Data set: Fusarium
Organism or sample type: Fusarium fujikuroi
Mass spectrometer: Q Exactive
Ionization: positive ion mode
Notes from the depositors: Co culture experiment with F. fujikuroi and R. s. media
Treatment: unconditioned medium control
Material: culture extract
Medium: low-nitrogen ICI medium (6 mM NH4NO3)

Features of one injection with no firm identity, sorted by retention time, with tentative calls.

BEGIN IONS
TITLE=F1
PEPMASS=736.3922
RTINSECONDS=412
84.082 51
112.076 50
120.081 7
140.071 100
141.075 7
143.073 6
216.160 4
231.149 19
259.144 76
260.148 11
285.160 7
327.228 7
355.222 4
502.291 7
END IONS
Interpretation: Low-mass fragments fit 140.071 C7H10NO2+, 120.081 C8H10N+, 112.076 C6H10NO+, 84.082 C5H10N+.

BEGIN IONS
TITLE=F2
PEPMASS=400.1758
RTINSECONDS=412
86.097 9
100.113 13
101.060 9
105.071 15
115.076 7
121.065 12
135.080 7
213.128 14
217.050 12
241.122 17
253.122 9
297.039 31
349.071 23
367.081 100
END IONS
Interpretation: Ion C22H26NO6+, likely [M+H]+ of C22H25NO6; structure open. Much of the strong signal is not assigned to this ion.

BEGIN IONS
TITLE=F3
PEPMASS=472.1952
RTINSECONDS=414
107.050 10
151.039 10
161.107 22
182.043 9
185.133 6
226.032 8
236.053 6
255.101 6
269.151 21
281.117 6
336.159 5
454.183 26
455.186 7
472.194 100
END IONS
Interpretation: Low-mass fragments fit 161.107 C10H13N2+, 107.050 C7H7O+.

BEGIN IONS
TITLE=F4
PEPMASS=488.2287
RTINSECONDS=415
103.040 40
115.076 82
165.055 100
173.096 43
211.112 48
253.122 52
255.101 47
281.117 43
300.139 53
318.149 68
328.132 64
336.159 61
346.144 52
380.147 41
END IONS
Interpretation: Low-mass fragments fit 115.076 C6H11O2+, 103.040 C4H7O3+.

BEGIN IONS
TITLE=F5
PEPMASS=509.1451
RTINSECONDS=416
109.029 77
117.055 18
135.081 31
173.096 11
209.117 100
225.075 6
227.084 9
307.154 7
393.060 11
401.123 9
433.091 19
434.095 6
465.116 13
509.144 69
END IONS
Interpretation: Low-mass fragments fit 135.081 C9H11O+, 117.055 C5H9O3+, 109.029 C6H5O2+. Ranked ion formulas (unconfirmed): C26H20F3N4O4+ (score 0.22, explains 90%).

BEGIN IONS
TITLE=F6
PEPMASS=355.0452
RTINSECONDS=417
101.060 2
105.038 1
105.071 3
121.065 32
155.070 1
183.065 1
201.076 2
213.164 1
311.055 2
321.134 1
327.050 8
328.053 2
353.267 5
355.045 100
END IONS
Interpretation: Ranked ion formulas (unconfirmed): C18H11O8+ (score 0.60, explains 60%). If C18H11O8+: peaks explained: 327.050 C17H11O7+, 311.055 C17H11O6+.

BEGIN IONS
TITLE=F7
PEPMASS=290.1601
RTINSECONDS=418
73.066 8 C4H9O+
85.066 8 C5H9O+
90.056 25
101.060 97 C5H9O2+ (loss of C8H15NO4)
113.060 100 C6H9O2+ (loss of C7H15NO4)
114.064 8
116.035 7
131.071 10 C6H11O3+ (loss of C7H13NO3)
143.071 26 C7H11O3+ (loss of C6H13NO3)
160.133 45 C8H18NO2+ (loss of C5H6O4)
184.097 9 C9H14NO3+ (loss of C4H10O3)
202.108 12 C9H16NO4+ (loss of C4H8O2)
213.112 33 C11H17O4+ (loss of C2H7NO2)
273.040 9
END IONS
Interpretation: Best ion formula, uncertain: C13H24NO6+.

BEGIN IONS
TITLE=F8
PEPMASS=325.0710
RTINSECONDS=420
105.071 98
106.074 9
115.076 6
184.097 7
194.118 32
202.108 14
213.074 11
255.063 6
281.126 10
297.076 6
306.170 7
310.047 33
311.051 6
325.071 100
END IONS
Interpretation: Best ion formula, uncertain: C18H13O6+. Another ion of the same compound would help confirm this.

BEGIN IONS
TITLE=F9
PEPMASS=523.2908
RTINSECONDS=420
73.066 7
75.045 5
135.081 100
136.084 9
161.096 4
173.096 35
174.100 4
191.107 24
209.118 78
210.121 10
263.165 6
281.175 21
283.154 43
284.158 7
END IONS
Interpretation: Low-mass fragments fit 135.081 C9H11O+, 73.066 C4H9O+. Ranked ion formulas (unconfirmed): C29H39N4O5+ (score 0.10, explains 97%).

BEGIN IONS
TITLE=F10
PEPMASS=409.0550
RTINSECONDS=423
101.060 6
125.060 6
135.117 5
153.055 12
186.222 5
335.056 6 C19H11O6+ (loss of C2H2O3)
337.071 5 C19H13O6+ (loss of C2O3)
363.050 96 C20H11O7+ (loss of CH2O2)
364.053 23
365.061 5
391.045 100 C21H11O8+ (loss of H2O)
392.048 26
393.056 8
409.053 10 C21H13O9+ precursor
END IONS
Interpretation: Ion C21H13O9+, likely [M+H]+ of C21H12O9; structure open.

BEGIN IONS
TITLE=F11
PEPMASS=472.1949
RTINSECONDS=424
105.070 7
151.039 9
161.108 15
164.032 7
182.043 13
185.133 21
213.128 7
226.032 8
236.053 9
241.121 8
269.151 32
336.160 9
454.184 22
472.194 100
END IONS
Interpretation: Ranked ion formulas (unconfirmed): C18H35NO11P+ (score 0.68, explains 90%); C23H31NNaO8+ (score 0.29, explains 90%). Top candidate: [M+H]+ of C18H34NO11P. If C18H35NO11P+: fragments: 454.184 C18H33NO10P+, 336.160 C14H27NO6P+, 269.151 C11H26O5P+, 241.121 C9H22O5P+, 236.053 C4H15NO8P+, 213.128 C15H17O+, 185.133 C14H17+, 151.039 C8H7O3+, 105.070 C8H9+.

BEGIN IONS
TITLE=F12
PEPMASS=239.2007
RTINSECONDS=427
95.086 18 C7H11+ (loss of C8H16O2)
99.081 16 C6H11O+ (loss of C9H16O)
107.086 9 C8H11+ (loss of C7H16O2)
109.102 12 C8H13+ (loss of C7H14O2)
119.086 19 C9H11+ (loss of C6H16O2)
123.117 31 C9H15+ (loss of C6H12O2)
133.102 23
135.117 100 C10H15+ (loss of C5H12O2)
136.121 12
161.133 26 C12H17+ (loss of C3H10O2)
163.148 12 C12H19+ (loss of C3H8O2)
203.180 65 C15H23+ (loss of 2 H2O)
204.183 13
221.190 12 C15H25O+ (loss of H2O)
END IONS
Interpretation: Ion C15H27O2+, likely [M+H]+ of C15H26O2; structure open.
Candidates for C15H26O2 [M+H]+, with the chance of each: Bisabolol oxide A, CC1=CCC(C2(C)CCC(O)C(C)(C)O2)CC1: 0.22 | Bisabolol oxide B, CC1=CCC(C2(C)CCC(C(C)(C)O)O2)CC1: 0.07 | Armillariol A, CC1=CCC(C(C)=CCC(O)C(C)(C)O)CC1: 0.05 | not listed: 0.66

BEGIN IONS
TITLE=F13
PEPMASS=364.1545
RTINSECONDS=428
95.086 12 C7H11+
101.060 13 C5H9O2+
105.071 13 C8H9+
109.102 12 C8H13+
115.076 18 C6H11O2+
119.086 17 C9H11+
121.065 11 C8H9O+
130.050 16 C5H8NO3+
135.117 8 C10H15+
147.117 10 C11H15+
161.133 18 C12H17+
203.180 25
263.107 100 C18H15O2+ (loss of C4H7NO2)
264.110 18
END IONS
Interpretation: Best ion formula, uncertain: C22H22NO4+. This scan alone may not settle the call.

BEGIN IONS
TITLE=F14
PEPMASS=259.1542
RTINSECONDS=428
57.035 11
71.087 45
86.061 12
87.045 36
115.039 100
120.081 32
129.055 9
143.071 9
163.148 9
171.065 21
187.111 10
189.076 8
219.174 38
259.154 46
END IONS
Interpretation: Low-mass fragments fit 143.071 C7H11O3+, 129.055 C6H9O3+, 120.081 C8H10N+, 115.039 C5H7O3+, 87.045 C4H7O2+, 86.061 C4H8NO+, 71.087 C5H11+.

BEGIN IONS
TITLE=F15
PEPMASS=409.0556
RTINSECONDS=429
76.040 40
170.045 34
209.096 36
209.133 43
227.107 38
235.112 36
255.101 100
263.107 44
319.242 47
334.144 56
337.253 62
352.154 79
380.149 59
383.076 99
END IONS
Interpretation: Low-mass fragments fit 76.040 C2H6NO2+.

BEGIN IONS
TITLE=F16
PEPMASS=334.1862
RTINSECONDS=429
71.050 14 C4H7O+
73.066 26 C4H9O+
99.045 13 C5H7O2+
101.060 87 C5H9O2+
105.071 5 C8H9+
111.045 24 C6H7O2+
115.076 14 C6H11O2+
121.065 16 C8H9O+
127.112 18 C8H15O+
129.055 67 C6H9O3+
171.102 100 C9H15O3+ (loss of C6H13NO4)
172.105 11
199.097 31 C10H15O4+ (loss of C5H13NO3)
317.102 12
END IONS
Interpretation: Best ion formula, uncertain: C15H28NO7+. The call may need more than this one scan.

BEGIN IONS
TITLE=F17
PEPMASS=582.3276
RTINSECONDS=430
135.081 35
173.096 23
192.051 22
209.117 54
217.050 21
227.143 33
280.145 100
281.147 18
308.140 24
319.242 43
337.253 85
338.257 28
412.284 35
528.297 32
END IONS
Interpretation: Losses from the precursor: 3 H2O to 528.297. Low-mass fragments fit 135.081 C9H11O+.

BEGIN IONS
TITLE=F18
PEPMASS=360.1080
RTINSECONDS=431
73.066 5 C4H9O+
86.097 11
101.060 11 C5H9O2+
105.071 12 C8H9+
115.076 5 C6H11O2+
132.102 5
165.091 9 C10H13O2+ (loss of C8H5NO5)
229.050 4 C13H9O4+ (loss of C5H9NO3)
301.071 33 C16H13O6+ (loss of C2H5NO)
302.074 6
310.047 19 C17H10O6+•
317.065 6 C16H13O7+ (loss of C2H5N)
325.071 100 C18H13O6+ (loss of H2O + NH3)
326.074 20
END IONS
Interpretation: Best ion formula, uncertain: C18H18NO7+.

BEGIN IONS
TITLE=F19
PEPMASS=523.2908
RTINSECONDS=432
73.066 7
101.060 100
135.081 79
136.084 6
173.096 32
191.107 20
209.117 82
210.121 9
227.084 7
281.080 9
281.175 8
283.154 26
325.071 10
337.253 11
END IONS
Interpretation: Low-mass fragments fit 135.081 C9H11O+, 101.060 C5H9O2+. Ranked ion formulas (unconfirmed): C29H39N4O5+ (score 0.08, explains 90%).

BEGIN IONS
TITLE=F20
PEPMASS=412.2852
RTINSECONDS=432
76.040 54 C2H6NO2+
158.081 41 C7H12NO3+
185.133 41 C14H17+
209.133 38 C16H17+
211.112 53 C15H15O+
213.164 34 C16H21+ (loss of C10H17NO3)
227.143 38 C16H19O+ (loss of C10H19NO2)
255.101 33 C16H15O3+ (loss of C10H23N)
265.122 45
319.242 63 C24H31+ (loss of C2H7NO3)
336.160 40
337.252 100 C24H33O+ (loss of C2H5NO2)
338.256 30
412.285 74 C26H38NO3+ precursor
END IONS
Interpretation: Best ion formula, uncertain: C26H38NO3+. May be an in-source fragment.

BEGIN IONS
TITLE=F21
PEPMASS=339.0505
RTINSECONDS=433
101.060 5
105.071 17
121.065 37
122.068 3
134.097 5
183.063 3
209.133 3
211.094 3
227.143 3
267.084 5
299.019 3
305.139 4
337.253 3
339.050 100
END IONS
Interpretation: Low-mass fragments fit 134.097 C9H12N+, 121.065 C8H9O+, 105.071 C8H9+, 101.060 C5H9O2+. Ranked ion formulas (unconfirmed): C13H16NaO7S+ (score 0.15, explains 61%).

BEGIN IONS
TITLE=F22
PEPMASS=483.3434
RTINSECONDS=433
76.040 6 C2H6NO2+
158.081 6 C7H12NO3+ from *C(C)CCC(=O)NCC(=O)O
209.133 5 C16H17+
213.164 4 C16H21+
227.143 6 C16H19O+
319.242 18 C24H31+ (loss of C2H16N2O6)
320.246 4
337.253 47 C24H33O+ (loss of C2H14N2O5)
338.256 13
412.285 100 C26H38NO3+ (loss of H9NO3)
413.288 31
414.291 4
430.295 16 C26H40NO4+ (loss of 2 H2O + NH3)
431.298 4
END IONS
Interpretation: [M+NH4]+ of C26H43NO6, probably glycocholic acid, CC(CCC(=O)NCC(=O)O)C1CCC2C3C(O)CC4CC(O)CCC4(C)C3CC(O)C12C.
Candidates for C26H43NO6 [M+NH4]+, with the chance of each: glycocholic acid, CC(CCC(=O)NCC(=O)O)C1CCC2C3C(O)CC4CC(O)CCC4(C)C3CC(O)C12C: 0.70 | glycohyocholic acid, CC(CCC(=O)NCC(=O)O)C1CCC2C3C(O)C(O)C4CC(O)CCC4(C)C3CCC12C: 0.06 | CC(CCC(=O)NCC(=O)O)C1CCC2C3(O)CCC4CC(O)CCC4(C)C3CC(O)C12C: 0.03 | not listed: 0.21

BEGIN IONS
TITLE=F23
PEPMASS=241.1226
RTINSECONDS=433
73.066 21 C4H9O+ (loss of C12H8O)
81.071 49 C6H9+ (loss of C10H8O2)
95.086 31 C7H11+ (loss of C9H6O2)
109.065 31 C7H9O+ (loss of C9H8O)
109.102 14 C8H13+ (loss of C8H4O2)
111.045 100 C6H7O2+ (loss of C10H10)
115.076 23 C6H11O2+ (loss of C10H6)
123.117 36
135.117 39
151.076 21 C9H11O2+ (loss of C7H6)
169.086 30
203.180 19
213.128 15 C15H17O+ (loss of CO)
241.122 54 C16H17O2+ precursor
END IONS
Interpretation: Best ion formula, uncertain: C16H17O2+. This scan alone may not settle the call.

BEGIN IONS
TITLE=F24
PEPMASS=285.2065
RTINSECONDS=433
71.087 67 C5H11+
90.056 39
95.086 31 C7H11+ (loss of C9H18O4)
97.066 28 C6H9O+ (loss of C10H20O3)
99.081 80 C6H11O+ (loss of C10H18O3)
101.060 30 C5H9O2+ (loss of C11H20O2)
131.107 28 C7H15O2+ (loss of C9H14O2)
135.117 31 C10H15+ (loss of C6H14O4)
149.133 35 C11H17+ (loss of C5H12O4)
196.061 76
225.139 29
225.164 100
241.159 40
269.154 37
END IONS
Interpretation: Best ion formula, uncertain: C16H29O4+.

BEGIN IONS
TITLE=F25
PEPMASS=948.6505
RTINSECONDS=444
158.081 2
319.243 6 C24H31+
320.246 2
337.253 24
338.256 6
412.285 100 C26H38NO3+
413.288 28
414.290 2
430.295 41 C26H40NO4+
431.299 12
448.306 10 C26H42NO5+
449.309 2
466.317 7 C26H44NO6+
467.319 2
END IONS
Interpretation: [2M+NH4]+ of C26H43NO6, probably glycocholic acid, CC(CCC(=O)NCC(=O)O)C1CCC2C3C(O)CC4CC(O)CCC4(C)C3CC(O)C12C. Another ion of the same compound would help confirm this.

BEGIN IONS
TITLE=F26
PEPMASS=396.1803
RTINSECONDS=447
211.112 28 C15H15O+ (loss of C8H11NO4)
263.107 44 C18H15O2+ (loss of C5H11NO3)
288.139 26 C20H18NO+ (loss of C3H8O4)
300.138 33 C21H18NO+ (loss of C2H8O4)
308.164 34 C20H22NO2+ (loss of C3H4O3)
316.133 36 C21H18NO2+ (loss of C2H8O3)
318.149 84 C21H20NO2+ (loss of C2H6O3)
319.158 43 C21H21NO2+•
328.133 23 C22H18NO2+ (loss of CH8O3)
336.160 100 C21H22NO3+ (loss of C2H4O2)
337.164 25
346.144 34 C22H20NO3+ (loss of CH6O2)
364.154 39
378.171 24 C23H24NO4+ (loss of H2O)
END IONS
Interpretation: Ion C23H26NO5+, likely [M+H]+ of C23H25NO5; structure open.

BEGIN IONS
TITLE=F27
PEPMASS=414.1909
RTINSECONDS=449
76.040 35 C2H6NO2+
185.133 58 C14H17+
196.061 37 C9H10NO4+
211.112 71 C15H15O+
237.128 38 C17H17O+ (loss of C6H11NO5)
239.107 39 C16H15O2+ (loss of C7H13NO4)
265.122 80 C18H17O2+ (loss of C5H11NO4)
271.133 31 C17H19O3+ (loss of C6H9NO3)
318.150 34 C21H20NO2+ (loss of C2H8O4)
336.160 100 C21H22NO3+ (loss of C2H6O3)
337.252 47
354.170 46 C21H24NO4+ (loss of C2H4O2)
364.154 39 C22H22NO4+ (loss of CH6O2)
412.285 32
END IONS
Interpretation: Ion C23H28NO6+, likely [M+H]+ of C23H27NO6; structure open.

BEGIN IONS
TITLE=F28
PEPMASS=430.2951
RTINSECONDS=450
76.040 42 C2H6NO2+
135.081 30 C9H11O+
158.081 36 C7H12NO3+
196.061 33 C9H10NO4+
209.134 27 C16H17+
211.112 21 C15H15O+
213.128 24 C15H17O+
227.143 35 C16H19O+
241.122 79 C16H17O2+ (loss of C10H23NO2)
319.242 54 C24H31+ (loss of C2H9NO4)
337.253 100 C24H33O+ (loss of C2H7NO3)
338.256 22
412.284 83 C26H38NO3+ (loss of H2O)
413.288 29
END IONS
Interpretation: Likely glycocholic acid, CC(CCC(=O)NCC(=O)O)C1CCC2C3C(O)CC4CC(O)CCC4(C)C3CC(O)C12C or a close isomer (C26H43NO6, [M+H-2H2O]+). Class: Steroids and steroid derivatives.
Candidates for C26H43NO6 [M+H-2H2O]+, with the chance of each: glycocholic acid, CC(CCC(=O)NCC(=O)O)C1CCC2C3C(O)CC4CC(O)CCC4(C)C3CC(O)C12C: 0.37 | CC(CCC(=O)NCC(=O)O)C1CCC2C3(O)CCC4CC(O)CCC4(C)C3CC(O)C12C: 0.05 | not listed: 0.58

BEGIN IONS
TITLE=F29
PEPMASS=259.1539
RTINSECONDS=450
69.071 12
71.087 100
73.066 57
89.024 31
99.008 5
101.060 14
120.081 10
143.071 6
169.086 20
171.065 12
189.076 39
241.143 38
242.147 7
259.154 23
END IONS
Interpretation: Losses from the precursor: H2O to 241.143. Low-mass fragments fit 120.081 C8H10N+, 101.060 C5H9O2+, 99.008 C4H3O3+, 89.024 C3H5O3+, 73.066 C4H9O+.
